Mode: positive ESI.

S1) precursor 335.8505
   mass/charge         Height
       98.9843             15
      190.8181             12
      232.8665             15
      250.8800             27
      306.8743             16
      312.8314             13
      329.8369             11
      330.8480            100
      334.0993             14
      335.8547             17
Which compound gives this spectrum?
Likely inorganic or metal-containing ion. RT = 11.3 min

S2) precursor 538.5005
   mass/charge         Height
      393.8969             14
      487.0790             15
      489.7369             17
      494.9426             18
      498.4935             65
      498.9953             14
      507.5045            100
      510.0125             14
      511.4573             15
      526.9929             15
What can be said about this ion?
Likely inorganic or metal-containing ion. RT = 11.3 min

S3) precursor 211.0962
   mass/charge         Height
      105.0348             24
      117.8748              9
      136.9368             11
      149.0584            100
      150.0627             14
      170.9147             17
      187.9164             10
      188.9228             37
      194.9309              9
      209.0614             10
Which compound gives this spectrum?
Composition C11H15O4+; not identified further. This scan alone may not settle the call. RT = 11.4 min

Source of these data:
Organism or sample type: Homo sapiens
Mass spectrometer: maXis
Run details: material: feces
Title: Danone fermentation study
